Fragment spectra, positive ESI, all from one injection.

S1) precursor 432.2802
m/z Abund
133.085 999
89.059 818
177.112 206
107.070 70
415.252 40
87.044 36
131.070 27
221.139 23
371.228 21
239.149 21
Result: Likely Nonaethylene glycol, OCCOCCOCCOCCOCCOCCOCCOCCOCCO (C18H38O10, [M+NH4]+). Class: Organooxygen compounds. tR 3.4 min.
Peak assignments: 89.059 C4H9O2+ | 107.070 C4H11O3+ | 133.085 C6H13O3+ | 177.112 C8H17O4+
Candidates for C18H38O10 [M+NH4]+, with the chance of each: 88% Nonaethylene glycol, OCCOCCOCCOCCOCCOCCOCCOCCOCCO | 12% not listed

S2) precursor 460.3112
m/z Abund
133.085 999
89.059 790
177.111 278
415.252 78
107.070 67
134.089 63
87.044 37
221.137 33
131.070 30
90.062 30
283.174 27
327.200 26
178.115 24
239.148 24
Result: [M+NH4]+ of C20H42O10; best candidate, uncertain: PEG-10EO, CCOCCOCCOCCOCCOCCOCCOCCOCCOCCO. Class: Organooxygen compounds. tR 3.5 min.
Peak assignments: 89.059 C4H9O2+ | 107.070 C4H11O3+ | 133.085 C6H13O3+ | 177.111 C8H17O4+ | 415.252 C18H39O10+ (loss of C2H7N)
Candidates for C20H42O10 [M+NH4]+, with the chance of each: 55% PEG-10EO, CCOCCOCCOCCOCCOCCOCCOCCOCCOCCO | 45% not listed

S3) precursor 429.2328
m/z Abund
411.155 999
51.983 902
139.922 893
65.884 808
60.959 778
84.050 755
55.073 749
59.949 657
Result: Best ion formula, uncertain: C18H37O11+. A better scan would help confirm this. tR 3.5 min.

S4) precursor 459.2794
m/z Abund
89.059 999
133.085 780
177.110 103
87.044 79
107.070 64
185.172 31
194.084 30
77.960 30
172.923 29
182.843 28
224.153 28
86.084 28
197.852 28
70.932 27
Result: Likely decaethylene glycol, OCCOCCOCCOCCOCCOCCOCCOCCOCCOCCO (C20H42O11, [M+H]+). A better scan would help confirm this. tR 3.7 min.
Peak assignments: 87.044 C4H7O2+ | 89.059 C4H9O2+ | 107.070 C4H11O3+ | 133.085 C6H13O3+
Candidates for C20H42O11 [M+H]+, with the chance of each: 75% decaethylene glycol, OCCOCCOCCOCCOCCOCCOCCOCCOCCOCCO | 25% not listed

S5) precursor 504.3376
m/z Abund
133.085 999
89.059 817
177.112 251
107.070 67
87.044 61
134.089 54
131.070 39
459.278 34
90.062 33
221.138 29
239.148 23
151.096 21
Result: [M+NH4]+ of C22H46O11; best candidate, uncertain: CCOCCOCCOCCOCCOCCOCCOCCOCCOCCOCCO. Class: Organooxygen compounds. tR 3.7 min.
Peak assignments: 87.044 C4H7O2+ | 89.059 C4H9O2+ | 107.070 C4H11O3+ | 133.085 C6H13O3+ | 177.112 C8H17O4+
Candidates for C22H46O11 [M+NH4]+, with the chance of each: 64% CCOCCOCCOCCOCCOCCOCCOCCOCCOCCOCCO | 3% OCCOCCOCCOCCOCCCCOCCOCCOCCOCCOCCO | 33% not listed

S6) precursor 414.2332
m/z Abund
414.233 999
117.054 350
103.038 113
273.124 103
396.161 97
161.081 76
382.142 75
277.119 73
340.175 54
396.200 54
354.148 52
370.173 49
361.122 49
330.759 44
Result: The ion is C17H36NO10+. A better scan would help confirm this. tR 3.8 min.

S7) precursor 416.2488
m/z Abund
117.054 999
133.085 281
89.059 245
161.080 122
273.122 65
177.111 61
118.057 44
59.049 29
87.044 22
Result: Likely COC(=O)COCCOCCOCCOCCOCCOCCOCCO (C17H34O10, [M+NH4]+). Class: Carboxylic acids and derivatives. tR 3.9 min.
Peak assignments: 89.059 C4H9O2+ | 117.054 C5H9O3+ | 133.085 C6H13O3+ | 161.080 C7H13O4+ | 177.111 C8H17O4+
Candidates for C17H34O10 [M+NH4]+, with the chance of each: 70% COC(=O)COCCOCCOCCOCCOCCOCCOCCO | 4% O=C(O)CCOCCOCCOCCOCCOCCOCCOCCO | 26% not listed

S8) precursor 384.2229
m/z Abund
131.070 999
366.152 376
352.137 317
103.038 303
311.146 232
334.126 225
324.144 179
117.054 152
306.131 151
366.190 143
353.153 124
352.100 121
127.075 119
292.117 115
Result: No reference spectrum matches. No formula scored well. Small ions: 131.070 C6H11O3+, 127.075 C7H11O2+, 103.038 C4H7O3+. tR 4.1 min.

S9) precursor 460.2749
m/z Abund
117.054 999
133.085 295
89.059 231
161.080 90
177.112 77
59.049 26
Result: Likely COC(=O)COCCOCCOCCOCCOCCOCCOCCOCCO (C19H38O11, [M+NH4]+). Class: Carboxylic acids and derivatives. tR 4.1 min.
Peak assignments: 89.059 C4H9O2+ | 117.054 C5H9O3+ | 133.085 C6H13O3+ | 161.080 C7H13O4+ | 177.112 C8H17O4+
Candidates for C19H38O11 [M+NH4]+, with the chance of each: 73% COC(=O)COCCOCCOCCOCCOCCOCCOCCOCCO | 5% O=C(O)CCOCCOCCOCCOCCOCCOCCOCCOCCO | 22% not listed

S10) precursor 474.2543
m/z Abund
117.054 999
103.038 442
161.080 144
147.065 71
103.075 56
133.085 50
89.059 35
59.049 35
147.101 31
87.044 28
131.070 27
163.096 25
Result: Likely COC(=O)COCCOCCOCCOCCOCCOCCOCCOCC(=O)O (C19H36O12, [M+NH4]+). Class: Carboxylic acids and derivatives. tR 4.2 min.
Peak assignments: 103.038 C4H7O3+ | 103.075 C5H11O2+ | 117.054 C5H9O3+ | 133.085 C6H13O3+ | 147.065 C6H11O4+ | 161.080 C7H13O4+
Candidates for C19H36O12 [M+NH4]+, with the chance of each: 72% COC(=O)COCCOCCOCCOCCOCCOCCOCCOCC(=O)O | 28% not listed

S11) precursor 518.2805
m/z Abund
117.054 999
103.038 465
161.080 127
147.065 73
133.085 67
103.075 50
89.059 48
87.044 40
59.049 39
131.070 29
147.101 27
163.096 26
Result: [M+NH4]+ of C21H40O13; best candidate, uncertain: COC(=O)COCCOCCOCCOCCOCCOCCOCCOCCOCC(=O)O. Class: Carboxylic acids and derivatives. tR 4.4 min.
Peak assignments: 87.044 C4H7O2+ | 89.059 C4H9O2+ | 103.038 C4H7O3+ | 103.075 C5H11O2+ | 117.054 C5H9O3+ | 133.085 C6H13O3+ | 147.065 C6H11O4+ | 161.080 C7H13O4+
Candidates for C21H40O13 [M+NH4]+, with the chance of each: 67% COC(=O)COCCOCCOCCOCCOCCOCCOCCOCCOCC(=O)O | 33% not listed

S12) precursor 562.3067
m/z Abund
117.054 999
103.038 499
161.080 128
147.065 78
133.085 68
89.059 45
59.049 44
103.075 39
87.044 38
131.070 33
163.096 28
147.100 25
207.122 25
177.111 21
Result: [M+NH4]+ of C23H44O14; best candidate, uncertain: COC(=O)COCCOCCOCCOCCOCCOCCOCCOCCOCCOCC(=O)O. Class: Carboxylic acids and derivatives. tR 4.5 min.
Peak assignments: 59.049 C3H7O+ | 89.059 C4H9O2+ | 103.038 C4H7O3+ | 117.054 C5H9O3+ | 133.085 C6H13O3+ | 147.065 C6H11O4+ | 161.080 C7H13O4+
Candidates for C23H44O14 [M+NH4]+, with the chance of each: 63% COC(=O)COCCOCCOCCOCCOCCOCCOCCOCCOCCOCC(=O)O | 37% not listed

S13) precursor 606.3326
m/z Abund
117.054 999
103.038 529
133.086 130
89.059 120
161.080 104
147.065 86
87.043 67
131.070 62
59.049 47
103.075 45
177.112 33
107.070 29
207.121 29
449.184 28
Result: Likely COC(=O)COCCOCCOCCOCCOCCOCCOCCOCCOCCOCCOCC(=O)O (C25H48O15, [M+NH4]+). Class: Carboxylic acids and derivatives. tR 4.7 min.
Peak assignments: 59.049 C3H7O+ | 87.043 C4H7O2+ | 89.059 C4H9O2+ | 103.038 C4H7O3+ | 103.075 C5H11O2+ | 117.054 C5H9O3+ | 131.070 C6H11O3+ | 133.086 C6H13O3+ | 147.065 C6H11O4+ | 161.080 C7H13O4+
Candidates for C25H48O15 [M+NH4]+, with the chance of each: 70% COC(=O)COCCOCCOCCOCCOCCOCCOCCOCCOCCOCCOCC(=O)O | 30% not listed

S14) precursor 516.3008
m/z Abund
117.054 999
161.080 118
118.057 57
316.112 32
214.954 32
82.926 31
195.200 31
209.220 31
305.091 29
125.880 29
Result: C22H46NO12+; most likely C22H42O12 as [M+NH4]+. No structure assigned. Class: Carboxylic acids and derivatives. tR 4.9 min.
Peak assignments: 117.054 C5H9O3+ | 161.080 C7H13O4+
Candidates for C22H42O12 [M+NH4]+, with the chance of each: 46% CCOC(=O)CCOCCOCCOCCOCCOCCOCCOCCOCC(=O)OC | 54% not listed

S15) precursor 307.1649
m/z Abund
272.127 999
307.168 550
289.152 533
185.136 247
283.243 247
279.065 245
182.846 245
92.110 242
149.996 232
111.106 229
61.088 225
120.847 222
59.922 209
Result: The ion is C16H23N2O4+. A better scan would help confirm this. tR 4.9 min.

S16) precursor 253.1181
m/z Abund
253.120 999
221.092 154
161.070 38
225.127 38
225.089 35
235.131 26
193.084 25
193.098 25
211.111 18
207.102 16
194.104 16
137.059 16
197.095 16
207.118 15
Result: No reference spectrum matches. Tentative formulas, best first: C12H17N2O4+ (score 0.76, explains 35%). Top candidate: [M+H]+ of C12H16N2O4. Assuming C12H17N2O4+: fragment formulas: 221.092 C11H13N2O3+, 161.070 C9H9N2O+, 137.059 C8H9O2+. Mass differences fit CH4O to 221.092. tR 5.0 min.

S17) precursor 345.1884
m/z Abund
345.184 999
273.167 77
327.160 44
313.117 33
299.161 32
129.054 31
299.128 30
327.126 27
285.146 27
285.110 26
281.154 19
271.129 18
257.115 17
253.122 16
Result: Likely calcium adduct ion: CaC15H33N2O2S+. tR 5.2 min.

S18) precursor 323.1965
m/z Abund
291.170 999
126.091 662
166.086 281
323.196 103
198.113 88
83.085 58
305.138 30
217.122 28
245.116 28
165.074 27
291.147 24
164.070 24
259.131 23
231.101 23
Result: The ion is C17H27N2O4+. A better scan would help confirm this. tR 5.2 min.
Peak assignments: 83.085 C6H11+ | 126.091 C7H12NO+ | 166.086 C9H12NO2+ | 198.113 C10H16NO3+ | 291.170 C16H23N2O3+ (loss of CH4O) | 323.196 C17H27N2O4+ precursor

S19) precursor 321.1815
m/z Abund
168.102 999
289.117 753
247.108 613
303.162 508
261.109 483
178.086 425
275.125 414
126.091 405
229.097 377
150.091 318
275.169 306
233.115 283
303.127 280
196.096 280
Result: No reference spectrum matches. No formula scored well. Small ions: 168.102 C9H14NO2+, 150.091 C9H12NO+, 126.091 C7H12NO+. tR 5.3 min.

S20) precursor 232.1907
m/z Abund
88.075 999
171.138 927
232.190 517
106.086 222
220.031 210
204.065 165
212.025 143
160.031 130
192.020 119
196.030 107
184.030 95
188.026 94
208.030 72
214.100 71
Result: C12H26NO3+; most likely C12H25NO3 as [M+H]+. No structure assigned. A better scan would help confirm this. tR 5.3 min.
Peak assignments: 88.075 C4H10NO+ | 106.086 C4H12NO2+ | 171.138 C10H19O2+ (loss of C2H7NO) | 232.190 C12H26NO3+ precursor
Candidates for C12H25NO3 [M+H]+, with the chance of each: 35% N,N-bis(2-hydroxyethyl)octanamide, CCCCCCCC(=O)N(CCO)CCO | 65% not listed

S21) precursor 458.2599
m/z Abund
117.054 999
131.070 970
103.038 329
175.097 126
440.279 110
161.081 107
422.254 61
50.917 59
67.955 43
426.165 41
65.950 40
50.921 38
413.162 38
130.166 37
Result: C19H40NO11+; most likely C19H36O11 as [M+NH4]+. No structure assigned. Class: Carboxylic acids and derivatives. A better scan would help confirm this. tR 5.4 min.
Peak assignments: 103.038 C4H7O3+ | 117.054 C5H9O3+ | 131.070 C6H11O3+ | 161.081 C7H13O4+ | 175.097 C8H15O4+
Candidates, with the chance of each: 10% NOCCOCCOCCOCCOCCOCCOCCOCCOCCC(=O)O as [M+H]+ | 4% COC(=O)CCOCCOCCOCCOCCOCCOCCOCC(=O)OC as [M+NH4]+ | 86% not listed

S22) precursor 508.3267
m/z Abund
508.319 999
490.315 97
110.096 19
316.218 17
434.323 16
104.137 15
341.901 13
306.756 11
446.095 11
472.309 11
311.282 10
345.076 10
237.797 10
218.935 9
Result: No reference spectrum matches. Tentative formulas, best first: C28H46NO7+ (score 0.76, explains 31%). Top candidate: [M+H]+ of C28H45NO7. Assuming C28H46NO7+: fragments: 490.315 C28H44NO6+, 110.096 C7H12N+. Mass differences fit H2O to 490.315. tR 5.5 min.

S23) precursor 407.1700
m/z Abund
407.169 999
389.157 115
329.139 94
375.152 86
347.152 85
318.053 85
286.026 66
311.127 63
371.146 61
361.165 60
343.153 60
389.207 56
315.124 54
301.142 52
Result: The ion is C21H27O8+. tR 5.6 min.

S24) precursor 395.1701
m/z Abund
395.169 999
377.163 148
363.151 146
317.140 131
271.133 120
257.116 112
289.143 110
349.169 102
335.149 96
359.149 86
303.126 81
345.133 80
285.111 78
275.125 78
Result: The ion is C20H27O8+. A better scan would help confirm this. tR 5.6 min.

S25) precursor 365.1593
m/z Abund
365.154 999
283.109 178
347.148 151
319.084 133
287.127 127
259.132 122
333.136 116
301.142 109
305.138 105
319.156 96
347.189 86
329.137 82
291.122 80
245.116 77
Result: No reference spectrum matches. No formula scored well. Mass differences fit H2O to 347.148, 2 H2O to 329.137, CH2O2 + H2O to 301.142. tR 5.6 min.

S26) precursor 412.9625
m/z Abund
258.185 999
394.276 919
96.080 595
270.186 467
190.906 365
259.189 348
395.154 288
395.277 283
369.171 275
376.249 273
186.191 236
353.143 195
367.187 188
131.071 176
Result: Likely inorganic or metal-containing ion. A better scan would help confirm this. tR 5.7 min.

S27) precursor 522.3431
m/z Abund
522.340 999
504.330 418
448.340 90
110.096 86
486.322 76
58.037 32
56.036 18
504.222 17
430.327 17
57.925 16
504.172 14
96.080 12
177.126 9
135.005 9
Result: C29H48NO7+; most likely C29H47NO7 as [M+H]+. No structure assigned. A better scan would help confirm this. tR 5.8 min.
Peak assignments: 110.096 C7H12N+ | 448.340 C27H46NO4+ (loss of C2H2O3) | 504.330 C29H46NO6+ (loss of H2O) | 522.340 C29H48NO7+ precursor

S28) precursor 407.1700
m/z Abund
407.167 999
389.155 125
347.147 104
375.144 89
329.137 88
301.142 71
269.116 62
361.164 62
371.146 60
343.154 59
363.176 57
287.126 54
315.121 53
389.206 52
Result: C21H27O8+; most likely C21H26O8 as [M+H]+. No structure assigned. tR 5.8 min.
Peak assignments: 269.116 C17H17O3+ | 287.126 C17H19O4+ | 301.142 C18H21O4+ | 315.121 C18H19O5+ (loss of C3H8O3) | 329.137 C19H21O5+ (loss of C2H6O3) | 347.147 C19H23O6+ (loss of C2H4O2) | 361.164 C20H25O6+ (loss of CH2O2) | 407.167 C21H27O8+ precursor

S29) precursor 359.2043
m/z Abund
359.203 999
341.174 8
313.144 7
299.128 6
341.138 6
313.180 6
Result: Best ion formula, uncertain: C14H27N6O5+. A better scan would help confirm this. tR 6.2 min.

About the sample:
Source given for the study: environmental samples
Mass spectrometer: LTQ Orbitrap Elite
This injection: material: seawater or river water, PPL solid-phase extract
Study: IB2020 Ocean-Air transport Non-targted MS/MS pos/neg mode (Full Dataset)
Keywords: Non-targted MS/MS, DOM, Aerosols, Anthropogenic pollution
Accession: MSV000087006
